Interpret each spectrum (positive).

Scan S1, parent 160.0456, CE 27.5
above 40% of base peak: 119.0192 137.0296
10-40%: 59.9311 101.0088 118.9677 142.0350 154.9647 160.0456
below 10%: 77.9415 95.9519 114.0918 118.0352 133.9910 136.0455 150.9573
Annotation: Likely magnesium adduct ion: MgC4H10NO4+. (p = 0.84).

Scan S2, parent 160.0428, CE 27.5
above 40% of base peak: 58.9959 [C2H3S+] 114.0376 [C5H8NS+ (loss of CH2O2)]
10-40%: 59.9311 73.0114 [C3H5S+ (loss of C3H5NO2)] 86.9906 [C3H3OS+ (loss of C3H7NO)] 105.0010 [C3H5O2S+ (loss of C3H5N)] 114.0918 118.9677 119.0192 154.9647 160.0429 [precursor]
below 10%: 56.0504 [C3H6N+] 56.9656 68.0504 77.9416 84.0817 86.0067 88.0223 88.0399 95.9520 98.9758 101.9505 116.9864 132.0808 134.9967 137.0295 142.0348 150.9572
Annotation: Likely formula C6H9NO2S ([M+H]+, ion C6H10NO2S+). Likely class: Carboxylic acids and derivatives. (p = 0.85).
Chance of each structure for C6H9NO2S [M+H]+: 2-(prop-2-ynylamino)-3-sulfanylpropanoic acid, C#CCNC(CS)C(=O)O: 0.10; 2-ethyl-4,5-dihydro-1,3-thiazole-4-carboxylic acid, CCC1=NC(C(=O)O)CS1: 0.07; something else: 0.83

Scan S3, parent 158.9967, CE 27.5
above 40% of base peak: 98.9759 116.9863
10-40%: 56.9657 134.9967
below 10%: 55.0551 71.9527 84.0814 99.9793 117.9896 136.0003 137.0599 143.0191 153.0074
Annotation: Reads as inorganic or metal-containing ion. (p = 0.80).

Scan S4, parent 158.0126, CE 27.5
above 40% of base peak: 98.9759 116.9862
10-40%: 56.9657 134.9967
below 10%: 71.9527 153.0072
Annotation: Likely calcium adduct ion: CaC4H8NO3+. (p = 0.91).

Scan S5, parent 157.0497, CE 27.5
above 40% of base peak: 125.0236 [C6H5O3+ (loss of CH4O)]
10-40%: 69.0343 [C4H5O+ (loss of C3H4O3)] 74.9383 97.0290 [C5H5O2+ (loss of C2H4O2)] 115.9644 157.0497 [precursor]
below 10%: 67.0186 69.0707 92.9487 124.0158 129.0702 133.9748 142.0262 142.0779 143.0341
Annotation: Likely formula C7H8O4 ([M+H]+, ion C7H9O4+). (p = 0.90).
Chance of each structure for C7H8O4 [M+H]+: 3-hydroxy-2-(methoxymethyl)pyran-4-one, COCc1occc(=O)c1O: 0.11; something else: 0.89

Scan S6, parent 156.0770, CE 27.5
above 40% of base peak: 110.0717 [C5H8N3+ (loss of CH2O2)]
10-40%: 83.0611 [C4H7N2+ (loss of C2H3NO2)] 119.0193
below 10%: 56.9657 70.9587 72.9379 82.0532 84.0156 93.0454 [C5H5N2+ (loss of CH5NO2)] 95.0609 [C5H7N2+ (loss of CH3NO2)] 101.0088 111.9849 132.0200 132.9584 133.0169 133.0347 137.0296 142.0351 149.0123 150.9690 151.0453 156.0769 [precursor]
Annotation: [M+H]+ of C6H9N3O2; best candidate, uncertain: histidine, NC(Cc1c[nH]cn1)C(=O)O. (p = 0.55).
Chance of each structure for C6H9N3O2 [M+H]+: histidine, NC(Cc1c[nH]cn1)C(=O)O: 0.55; [2-amino-2-(1H-imidazol-5-yl)ethyl] formate, NC(COC=O)c1cnc[nH]1: 0.07; something else: 0.38

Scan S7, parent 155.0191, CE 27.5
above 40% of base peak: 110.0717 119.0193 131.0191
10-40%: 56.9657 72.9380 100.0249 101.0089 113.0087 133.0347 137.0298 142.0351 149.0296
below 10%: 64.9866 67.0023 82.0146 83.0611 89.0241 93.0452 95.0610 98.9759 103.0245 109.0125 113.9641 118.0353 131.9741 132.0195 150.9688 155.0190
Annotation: Likely magnesium adduct ion: MgC5H7O4+. (p = 0.57).

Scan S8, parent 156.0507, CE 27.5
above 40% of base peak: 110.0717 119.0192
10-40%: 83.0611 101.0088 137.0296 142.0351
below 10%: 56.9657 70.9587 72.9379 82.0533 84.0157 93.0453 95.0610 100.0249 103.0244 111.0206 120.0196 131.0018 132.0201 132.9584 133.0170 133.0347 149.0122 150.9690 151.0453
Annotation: Likely magnesium adduct ion: MgC5H10NO3+. (p = 0.67).

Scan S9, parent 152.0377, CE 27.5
above 40% of base peak: 88.0400 [C3H6NO2+ (loss of CH4OS)]
below 10%: 62.9908 [CH3OS+ (loss of C3H7NO2)] 65.0065 70.0297 [C3H4NO+ (loss of CH6O2S)] 73.0292 89.0240 89.0479 106.0326 107.0166 [C3H7O2S+ (loss of CH3NO)]
Annotation: [M+H]+ of C4H9NO3S, probably S-Methyl-cysteine sulfoxide, C[S+]([O-])CC(N)C(=O)O. Likely class: Carboxylic acids and derivatives. (p = 0.74).
Chance of each structure for C4H9NO3S [M+H]+: S-Methyl-cysteine sulfoxide, C[S+]([O-])CC(N)C(=O)O: 0.74; something else: 0.26

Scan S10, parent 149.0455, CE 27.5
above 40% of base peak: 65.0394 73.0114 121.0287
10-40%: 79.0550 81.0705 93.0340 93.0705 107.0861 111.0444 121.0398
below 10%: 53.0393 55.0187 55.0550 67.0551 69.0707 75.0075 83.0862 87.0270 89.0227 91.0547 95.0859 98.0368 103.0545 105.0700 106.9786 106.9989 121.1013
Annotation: By mass alone: 111.0444 C6H7O2+.

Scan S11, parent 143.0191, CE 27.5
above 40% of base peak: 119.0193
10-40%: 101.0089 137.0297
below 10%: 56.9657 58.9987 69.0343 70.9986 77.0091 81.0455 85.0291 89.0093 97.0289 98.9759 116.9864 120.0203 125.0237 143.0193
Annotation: Likely magnesium adduct ion: MgC4H7O4+. (p = 0.52).

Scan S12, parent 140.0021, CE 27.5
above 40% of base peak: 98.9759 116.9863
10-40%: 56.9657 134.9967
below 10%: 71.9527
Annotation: Reads as inorganic or metal-containing ion. (p = 0.80).

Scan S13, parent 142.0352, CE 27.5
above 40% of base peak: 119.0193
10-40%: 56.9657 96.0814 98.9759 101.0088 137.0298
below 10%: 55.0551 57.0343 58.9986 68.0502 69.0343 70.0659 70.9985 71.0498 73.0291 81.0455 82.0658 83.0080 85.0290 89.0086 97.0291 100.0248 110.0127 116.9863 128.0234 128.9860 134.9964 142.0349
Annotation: Likely magnesium adduct ion: MgC4H8NO3+. (p = 0.57).

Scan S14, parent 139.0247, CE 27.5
above 40% of base peak: 78.9678 [CH3S2+ (loss of C3H8O)] 96.9782 [CH5OS2+ (loss of C3H6)]
10-40%: 56.9657 62.9908 [CH3OS+ (loss of C3H8S)] 63.9986 75.0271 [C3H7S+ (loss of CH4OS)] 98.9760 98.9847 111.0445 116.9725 116.9861 134.9968
below 10%: 57.9357 58.9958 [C2H3S+ (loss of C2H8OS)] 65.0394 69.0344 [C4H5O+ (loss of H6S2)] 73.0115 [C3H5S+ (loss of CH6OS)] 75.0072 83.0499 91.0549 93.0704 95.0861 96.9242 103.9755 105.9712 111.0267 121.1015 139.0245 [precursor]
Annotation: Likely formula C4H10OS2 ([M+H]+, ion C4H11OS2+). (p = 0.83).
Chance of each structure for C4H10OS2 [M+H]+: 2-methylsulfinylsulfanylpropane, CC(C)SS(C)=O: 0.14; CCCS[S+](C)[O-]: 0.11; CCC[S+]([O-])SC: 0.06; something else: 0.69

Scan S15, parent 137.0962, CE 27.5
above 40% of base peak: 67.0551 [C5H7+ (loss of C4H6O)] 81.0706 [C6H9+ (loss of C3H4O)] 91.0549 [C7H7+ (loss of C2H6O)] 94.0420 [C6H6O+•] 109.0652 [C7H9O+ (loss of C2H4)] 109.1016 [C8H13+ (loss of CO)] 122.0365 122.0730 [C8H10O+•] 137.0962 [precursor]
10-40%: 53.0395 [C4H5+ (loss of C5H8O)] 55.0187 [C3H3O+ (loss of C6H10)] 66.0472 73.0114 79.0550 [C6H7+ (loss of C3H6O)] 93.0706 [C7H9+ (loss of C2H4O)] 95.0498 [C6H7O+ (loss of C3H6)] 95.0862 [C7H11+ (loss of C2H2O)] 107.0496 [C7H7O+ (loss of C2H6)] 119.0859 [C9H11+ (loss of H2O)] 121.0649 [C8H9O+ (loss of CH4)]
below 10%: 55.0550 [C4H7+ (loss of C5H6O)] 61.0114 65.0394 [C5H5+ (loss of C4H8O)] 69.0342 [C4H5O+ (loss of C5H8)] 74.0192 81.0341 [C5H5O+ (loss of C4H8)] 89.0062 90.0140
Annotation: Likely formula C9H12O ([M+H]+, ion C9H13O+). (p = 0.95).
Chance of each structure for C9H12O [M+H]+: Mesitol, Cc1cc(C)c(O)c(C)c1: 0.40; 2,4,4-trimethylcyclohexa-2,5-dien-1-one, CC1=CC(C)(C)C=CC1=O: 0.20; 2,3,6-Trimethylphenol, Cc1ccc(C)c(O)c1C: 0.06; 3,4,5-trimethylphenol, Cc1cc(O)cc(C)c1C: 0.05; 2,3,5-trimethylphenol, Cc1cc(C)c(C)c(O)c1: 0.04; something else: 0.25

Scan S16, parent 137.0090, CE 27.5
above 40% of base peak: 73.0115 [C3H5S+ (loss of CH4OS)] 74.0193 90.0140
10-40%: 61.0116 [C2H5S+ (loss of C2H4OS)] 63.9986 89.0062 [C3H5OS+ (loss of CH4S)]
below 10%: 58.9958 59.9673 67.0551 70.9957 72.0036 94.0421 95.0863 107.0496 109.1015 122.0729 137.0090 [precursor]
Annotation: Likely formula C4H8OS2 ([M+H]+, ion C4H9OS2+). (p = 0.89).
Chance of each structure for C4H8OS2 [M+H]+: S-Methyl 1-propenesulfinothioate, CC=C[S+]([O-])SC: 0.24; S-1-Propenyl methanesulfinothioate, CC=CS[S+](C)[O-]: 0.03; something else: 0.73

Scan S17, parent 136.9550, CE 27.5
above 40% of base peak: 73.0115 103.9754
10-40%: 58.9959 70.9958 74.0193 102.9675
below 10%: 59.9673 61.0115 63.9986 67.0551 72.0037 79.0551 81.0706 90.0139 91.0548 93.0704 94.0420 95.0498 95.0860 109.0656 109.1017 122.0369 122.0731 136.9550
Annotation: Precursor loses H2S to 102.9675.

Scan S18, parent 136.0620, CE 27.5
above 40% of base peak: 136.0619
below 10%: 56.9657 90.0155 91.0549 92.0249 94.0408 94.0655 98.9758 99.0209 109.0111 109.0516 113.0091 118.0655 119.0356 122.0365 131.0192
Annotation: Ion formula C5H6N5+; adduct and structure open.

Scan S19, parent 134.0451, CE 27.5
above 40% of base peak: 74.0245 [C2H4NO2+ (loss of C2H4O2)] 88.0400 [C3H6NO2+ (loss of CH2O2)]
10-40%: 70.5895
below 10%: 54.3140 86.7891 90.5752 92.2360
Annotation: Aspartic acid, NC(CC(=O)O)C(=O)O; C4H7NO4, [M+H]+. No standard was run. (p = 0.93).
Chance of each structure for C4H7NO4 [M+H]+: Aspartic acid, NC(CC(=O)O)C(=O)O: 0.93; something else: 0.07

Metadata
Study organism: Allium macrostemon
Acquired on: Q Exactive
Project: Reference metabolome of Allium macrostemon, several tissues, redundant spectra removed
